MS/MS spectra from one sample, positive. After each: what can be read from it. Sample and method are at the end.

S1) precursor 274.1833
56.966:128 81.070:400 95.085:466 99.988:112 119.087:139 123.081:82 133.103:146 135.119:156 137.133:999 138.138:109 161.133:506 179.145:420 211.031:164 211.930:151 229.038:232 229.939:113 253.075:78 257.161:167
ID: Ion formula probably C14H28NO2S+. Observed at 3.7 min.
Assigned peaks: 161.133 = C12H17+; 137.133 = C10H17+; 123.081 = C8H11O+; 95.085 = C7H11+; 81.070 = C6H9+

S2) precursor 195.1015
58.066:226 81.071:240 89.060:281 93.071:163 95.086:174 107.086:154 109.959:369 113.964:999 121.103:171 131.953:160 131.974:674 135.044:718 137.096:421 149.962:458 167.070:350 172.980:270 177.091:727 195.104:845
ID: Mass differences fit H2O to 177.091, C2H4 to 167.070. By mass alone: 137.096 C9H13O+, 95.086 C7H11+, 93.071 C7H9+, 89.060 C4H9O2+, 81.071 C6H9+, 58.066 C3H8N+. Observed at 3.7 min.

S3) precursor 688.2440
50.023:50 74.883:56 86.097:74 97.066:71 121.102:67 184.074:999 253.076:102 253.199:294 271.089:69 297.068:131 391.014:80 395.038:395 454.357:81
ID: By mass alone: 121.102 C9H13+, 97.066 C6H9O+, 86.097 C5H12N+. Observed at 3.7 min.

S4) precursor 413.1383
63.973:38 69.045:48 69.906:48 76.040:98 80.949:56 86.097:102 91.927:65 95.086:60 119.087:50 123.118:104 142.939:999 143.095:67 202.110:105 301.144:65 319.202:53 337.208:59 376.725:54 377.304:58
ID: Ion formula probably C21H22ClN4O3+. Much of the strong signal is not assigned to this ion. Observed at 3.8 min.

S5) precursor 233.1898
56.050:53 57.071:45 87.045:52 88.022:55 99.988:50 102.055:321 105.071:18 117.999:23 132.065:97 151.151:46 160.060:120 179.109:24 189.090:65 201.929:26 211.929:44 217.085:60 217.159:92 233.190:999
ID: By mass alone: 105.071 C8H9+, 57.071 C4H9+. Observed at 3.8 min.

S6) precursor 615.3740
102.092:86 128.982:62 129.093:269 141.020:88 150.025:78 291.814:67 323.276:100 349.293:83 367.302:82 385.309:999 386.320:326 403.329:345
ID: The ion is C32H55O11+. This scan alone may not settle the call. Observed at 3.8 min.

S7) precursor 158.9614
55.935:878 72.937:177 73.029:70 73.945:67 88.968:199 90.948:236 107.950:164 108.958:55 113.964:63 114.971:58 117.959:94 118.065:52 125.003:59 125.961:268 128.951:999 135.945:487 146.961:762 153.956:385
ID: Reads as inorganic or metal-containing ion. Observed at 3.8 min.

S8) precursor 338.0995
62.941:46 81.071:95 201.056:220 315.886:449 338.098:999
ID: Ion formula probably C17H17NNaO5+. Another ion of the same compound would help confirm this. Observed at 3.8 min.

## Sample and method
Source: Homo sapiens
Acquired on: Q Exactive
Preparation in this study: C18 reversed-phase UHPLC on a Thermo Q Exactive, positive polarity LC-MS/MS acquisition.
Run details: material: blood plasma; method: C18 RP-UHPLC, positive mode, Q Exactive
Study: ONR HumanStudy
MassIVE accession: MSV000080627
